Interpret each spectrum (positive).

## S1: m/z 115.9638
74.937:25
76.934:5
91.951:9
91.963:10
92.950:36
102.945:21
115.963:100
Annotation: Reads as inorganic or metal-containing ion. It comes off at 763 s.

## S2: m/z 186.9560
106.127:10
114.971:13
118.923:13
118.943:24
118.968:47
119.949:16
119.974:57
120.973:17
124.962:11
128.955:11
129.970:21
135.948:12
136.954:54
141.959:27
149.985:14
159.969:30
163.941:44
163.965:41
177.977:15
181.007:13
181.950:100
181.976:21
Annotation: Reads as inorganic or metal-containing ion. It comes off at 769 s.

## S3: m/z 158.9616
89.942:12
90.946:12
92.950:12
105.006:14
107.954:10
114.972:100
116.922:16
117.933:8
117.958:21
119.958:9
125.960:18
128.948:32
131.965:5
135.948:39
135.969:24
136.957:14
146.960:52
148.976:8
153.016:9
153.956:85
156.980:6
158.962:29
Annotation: Reads as inorganic or metal-containing ion. It comes off at 767 s.

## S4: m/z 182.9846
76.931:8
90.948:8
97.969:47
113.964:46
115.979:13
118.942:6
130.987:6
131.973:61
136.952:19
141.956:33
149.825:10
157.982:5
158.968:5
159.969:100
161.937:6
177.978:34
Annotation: Reads as inorganic or metal-containing ion. It comes off at 769 s.

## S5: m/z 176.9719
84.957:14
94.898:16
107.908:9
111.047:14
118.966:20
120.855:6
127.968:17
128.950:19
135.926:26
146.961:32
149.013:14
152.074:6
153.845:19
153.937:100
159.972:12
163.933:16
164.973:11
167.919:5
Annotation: Reads as inorganic or metal-containing ion. It comes off at 765 s.

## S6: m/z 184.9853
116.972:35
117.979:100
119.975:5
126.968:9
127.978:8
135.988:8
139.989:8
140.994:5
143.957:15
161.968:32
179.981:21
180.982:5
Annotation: Reads as inorganic or metal-containing ion. It comes off at 762 s.

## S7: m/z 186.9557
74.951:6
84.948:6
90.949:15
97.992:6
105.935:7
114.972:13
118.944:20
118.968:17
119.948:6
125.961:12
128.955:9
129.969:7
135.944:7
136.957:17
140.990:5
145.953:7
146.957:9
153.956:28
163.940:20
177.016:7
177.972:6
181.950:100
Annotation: Reads as inorganic or metal-containing ion. It comes off at 769 s.

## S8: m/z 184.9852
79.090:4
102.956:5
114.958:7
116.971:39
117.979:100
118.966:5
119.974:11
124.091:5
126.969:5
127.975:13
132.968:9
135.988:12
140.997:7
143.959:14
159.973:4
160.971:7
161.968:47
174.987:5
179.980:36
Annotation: Reads as inorganic or metal-containing ion. It comes off at 761 s.

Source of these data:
Organism or sample type: Homo sapiens
Acquired on: maXis
Sample metadata: treatment: diet with fewer than 10 types of plants; method: maXis QTOF LC-MS
Study: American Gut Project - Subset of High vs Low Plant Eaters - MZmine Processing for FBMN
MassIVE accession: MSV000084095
